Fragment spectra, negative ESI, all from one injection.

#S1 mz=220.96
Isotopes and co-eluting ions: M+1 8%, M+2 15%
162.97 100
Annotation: Ion formula C8H5Cl2O3-; adduct and structure open. What was isolated is the M+2 isotope of that ion. RT = 2835 s CE 35.

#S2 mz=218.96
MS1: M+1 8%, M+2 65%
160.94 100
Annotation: Best ion formula, uncertain: C8H5Cl2O3-. A better scan would help confirm this. RT = 2836 s CE 35.

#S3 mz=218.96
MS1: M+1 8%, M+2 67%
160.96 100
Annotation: [M-H]- of C8H6Cl2O3; a weak lead is 2,4-Dichlorophenoxyacetic acid, O=C(O)COc1ccc(Cl)cc1Cl or something close to it. Confidence 0.66. RT = 2838 s CE 35.
Ranked candidates for C8H6Cl2O3 [M-H]-: 2,4-Dichlorophenoxyacetic acid, O=C(O)COc1ccc(Cl)cc1Cl 32%; not listed 68%

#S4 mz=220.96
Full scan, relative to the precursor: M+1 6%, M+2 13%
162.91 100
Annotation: Ion formula C8H5Cl2O3-; adduct and structure open. What was isolated is the M+2 isotope of that ion. RT = 2839 s CE 35.

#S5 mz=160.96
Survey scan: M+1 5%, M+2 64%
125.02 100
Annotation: Best ion formula, uncertain: C6H3Cl2O-. A better scan would help confirm this. RT = 2840 s CE 35.

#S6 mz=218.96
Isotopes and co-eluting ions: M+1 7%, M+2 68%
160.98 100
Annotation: Best ion formula, uncertain: C8H5Cl2O3-. RT = 2840 s CE 35.

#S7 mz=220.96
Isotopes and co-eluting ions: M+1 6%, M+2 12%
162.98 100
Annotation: Ion formula C8H5Cl2O3-; adduct and structure open. What was isolated is the M+2 isotope of that ion. RT = 2840 s CE 35.

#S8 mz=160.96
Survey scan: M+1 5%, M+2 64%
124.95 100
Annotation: Best ion formula, uncertain: C6H3Cl2O-. A better scan would help confirm this. RT = 2842 s CE 35.

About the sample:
Listed for the study as a whole: Jatropha curcas, blank sample
MS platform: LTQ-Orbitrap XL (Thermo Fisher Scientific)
Run details: dev stage: stage 1 (female flower-buds); tissue: fruit; organism: Jatropha curcas; isolate: KDRI2022_SE15_JC0001
Data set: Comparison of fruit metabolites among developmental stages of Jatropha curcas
